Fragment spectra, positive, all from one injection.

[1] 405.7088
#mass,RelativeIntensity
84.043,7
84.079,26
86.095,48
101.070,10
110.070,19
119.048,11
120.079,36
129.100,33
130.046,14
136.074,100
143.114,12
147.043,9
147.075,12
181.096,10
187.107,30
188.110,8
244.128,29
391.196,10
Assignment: Low-mass fragments fit 147.075 C5H11N2O3+, 101.070 C4H9N2O+. No formula scored well. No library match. RT 136 s.

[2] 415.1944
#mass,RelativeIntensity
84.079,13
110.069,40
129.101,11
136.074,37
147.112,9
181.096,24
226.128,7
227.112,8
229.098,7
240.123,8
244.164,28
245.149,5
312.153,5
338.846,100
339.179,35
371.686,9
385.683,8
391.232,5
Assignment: Tentative composition C21H27N4O5+. This scan alone may not settle the call. Confidence 0.71. RT 129 s.
Annotated peaks: m/z 84.079 C5H10N+; m/z 129.101 C6H13N2O+; m/z 147.112 C6H15N2O2+; m/z 181.096 C9H13N2O2+; m/z 227.112 C9H15N4O3+; m/z 229.098 C13H13N2O2+; m/z 240.123 C12H18NO4+; m/z 244.164 C11H22N3O3+; m/z 245.149 C11H21N2O4+; m/z 312.153 C14H22N3O5+; m/z 339.179 C19H23N4O2+ (loss of C2H4O3)

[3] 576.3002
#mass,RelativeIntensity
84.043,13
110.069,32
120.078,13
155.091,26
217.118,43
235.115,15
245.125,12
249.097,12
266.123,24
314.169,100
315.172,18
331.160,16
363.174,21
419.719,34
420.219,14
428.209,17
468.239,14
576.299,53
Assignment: Tentative composition C28H42N5O8+. This scan alone may not settle the call. Confidence 0.67. RT 127 s.
Annotated peaks: m/z 84.043 C4H6NO+; m/z 217.118 C9H17N2O4+; m/z 314.169 C14H24N3O5+; m/z 331.160 C13H23N4O6+; m/z 363.174 C15H27N2O8+; m/z 420.219 C26H30NO4+; m/z 428.209 C25H26N5O2+; m/z 576.299 C28H42N5O8+ precursor

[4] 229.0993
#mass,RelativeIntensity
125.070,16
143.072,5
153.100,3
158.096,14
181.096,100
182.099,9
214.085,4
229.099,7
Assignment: [M+H]+ of C10H16N2O2S; a weak lead is cyclo(methionylpropyl), CSCCC1NC(=O)C2CCCN2C1=O or something close to it. Likely class: Carboxylic acids and derivatives. Confidence 0.64. RT 131 s.
Chance of each structure for C10H16N2O2S [M+H]+: cyclo(methionylpropyl), CSCCC1NC(=O)C2CCCN2C1=O: 0.64; other: 0.36
Annotated peaks: m/z 125.070 C6H9N2O+; m/z 181.096 C9H13N2O2+ (loss of CH4S); m/z 229.099 C10H17N2O2S+ precursor

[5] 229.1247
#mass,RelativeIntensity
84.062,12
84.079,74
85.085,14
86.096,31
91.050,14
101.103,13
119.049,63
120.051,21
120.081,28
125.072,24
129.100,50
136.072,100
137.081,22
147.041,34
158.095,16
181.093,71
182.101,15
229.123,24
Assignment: No formula scored well. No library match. RT 134 s.

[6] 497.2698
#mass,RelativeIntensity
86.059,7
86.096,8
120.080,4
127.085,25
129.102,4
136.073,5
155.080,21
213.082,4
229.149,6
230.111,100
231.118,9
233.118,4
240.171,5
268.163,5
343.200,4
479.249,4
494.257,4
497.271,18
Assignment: [M+H]+ of C22H36N6O7; a weak lead is CCC(C)C(NC(=O)C1CCCN1C(=O)CN)C(=O)N1CCCC1C(=O)NC(CC(N)=O)C(=O)O or something close to it. Likely class: Polypeptides. Confidence 0.52. RT 124 s.
Chance of each structure for C22H36N6O7 [M+H]+: CCC(C)C(NC(=O)C1CCCN1C(=O)CN)C(=O)N1CCCC1C(=O)NC(CC(N)=O)C(=O)O: 0.30; CC(C)CC(NC(=O)C1CCCN1C(=O)CN)C(=O)N1CCCC1C(=O)NC(CC(N)=O)C(=O)O (in silico): 0.10; other: 0.60
Annotated peaks: m/z 86.059 C4H8NO+; m/z 86.096 C5H12N+; m/z 127.085 C6H11N2O+; m/z 155.080 C7H11N2O2+; m/z 213.082 C4H13N4O6+; m/z 240.171 C12H22N3O2+; m/z 497.271 C22H37N6O7+ precursor

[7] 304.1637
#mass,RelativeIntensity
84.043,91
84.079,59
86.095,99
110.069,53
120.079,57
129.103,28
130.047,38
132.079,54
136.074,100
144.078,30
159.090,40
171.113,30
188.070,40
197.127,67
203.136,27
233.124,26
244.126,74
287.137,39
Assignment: Tentative composition C16H22N3O3+. Confidence 0.81. RT 135 s.
Annotated peaks: m/z 84.043 C4H6NO+; m/z 86.095 C5H12N+; m/z 129.103 C6H13N2O+; m/z 132.079 C9H10N+; m/z 171.113 C8H15N2O2+; m/z 188.070 C11H10NO2+; m/z 197.127 C10H17N2O2+; m/z 287.137 C16H19N2O3+ (loss of NH3)

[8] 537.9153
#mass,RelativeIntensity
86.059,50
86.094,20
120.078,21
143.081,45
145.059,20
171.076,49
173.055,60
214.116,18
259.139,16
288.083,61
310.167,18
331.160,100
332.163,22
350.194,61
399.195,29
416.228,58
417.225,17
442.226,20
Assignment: Low-mass fragments fit 86.059 C4H8NO+. No formula scored well. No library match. RT 125 s.

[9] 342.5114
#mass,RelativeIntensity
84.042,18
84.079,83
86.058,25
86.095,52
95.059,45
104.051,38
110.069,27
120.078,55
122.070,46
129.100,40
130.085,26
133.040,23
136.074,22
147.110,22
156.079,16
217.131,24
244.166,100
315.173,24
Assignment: No formula scored well. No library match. RT 135 s.

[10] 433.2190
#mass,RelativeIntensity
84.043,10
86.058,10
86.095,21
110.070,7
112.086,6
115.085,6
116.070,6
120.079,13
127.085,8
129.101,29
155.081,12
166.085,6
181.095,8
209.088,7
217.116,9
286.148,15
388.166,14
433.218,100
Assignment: Tentative composition C20H29N6O5+. Confidence 0.58. RT 133 s.
Annotated peaks: m/z 110.070 C5H8N3+; m/z 112.086 C5H10N3+; m/z 115.085 C5H11N2O+; m/z 116.070 C5H10NO2+; m/z 127.085 C6H11N2O+; m/z 155.081 C7H11N2O2+; m/z 166.085 C9H12NO2+; m/z 209.088 C5H13N4O5+; m/z 286.148 C11H20N5O4+; m/z 433.218 C20H29N6O5+ precursor

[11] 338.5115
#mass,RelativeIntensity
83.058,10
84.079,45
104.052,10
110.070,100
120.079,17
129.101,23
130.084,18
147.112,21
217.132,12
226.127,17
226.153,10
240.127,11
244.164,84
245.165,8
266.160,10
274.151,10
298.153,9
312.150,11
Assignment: No formula scored well. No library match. RT 129 s.

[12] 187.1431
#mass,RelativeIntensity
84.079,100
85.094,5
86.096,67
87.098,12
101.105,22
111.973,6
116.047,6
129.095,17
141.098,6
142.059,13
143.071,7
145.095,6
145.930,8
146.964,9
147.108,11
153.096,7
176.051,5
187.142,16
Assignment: The ion is C9H19N2O2+. This scan alone may not settle the call. Much of the strong signal is not assigned to this ion. RT 134 s.

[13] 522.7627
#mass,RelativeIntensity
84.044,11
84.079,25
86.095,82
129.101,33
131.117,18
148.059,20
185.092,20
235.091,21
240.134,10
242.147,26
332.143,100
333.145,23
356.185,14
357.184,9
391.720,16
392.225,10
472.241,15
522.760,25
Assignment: Low-mass fragments fit 86.095 C5H12N+. No formula scored well. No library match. RT 126 s.

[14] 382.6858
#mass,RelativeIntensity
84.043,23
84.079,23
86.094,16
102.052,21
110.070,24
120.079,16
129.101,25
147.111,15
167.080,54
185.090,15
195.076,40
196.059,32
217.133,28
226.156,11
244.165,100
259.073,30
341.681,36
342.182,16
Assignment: Low-mass fragments fit 84.079 C5H10N+. No formula scored well. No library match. RT 132 s.

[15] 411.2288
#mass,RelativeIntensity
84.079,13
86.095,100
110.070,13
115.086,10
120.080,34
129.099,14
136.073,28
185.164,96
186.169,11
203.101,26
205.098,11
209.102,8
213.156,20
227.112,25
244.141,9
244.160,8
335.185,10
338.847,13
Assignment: Low-mass fragments fit 115.086 C5H11N2O+, 86.095 C5H12N+, 84.079 C5H10N+. No formula scored well. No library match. RT 132 s.

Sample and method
Source given for the study: Homo sapiens
Mass spectrometer: maXis
Preparation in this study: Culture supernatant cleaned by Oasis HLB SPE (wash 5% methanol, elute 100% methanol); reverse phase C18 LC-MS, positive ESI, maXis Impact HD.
Strain: Bacteroides ovatus 3 8 47FAA
Material: culture supernatant
Medium: brain heart infusion broth
Setting: anaerobic
Extract: SPE, 100% methanol elution
Method: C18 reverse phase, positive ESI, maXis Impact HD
Study: HMP cultures full set
Accession: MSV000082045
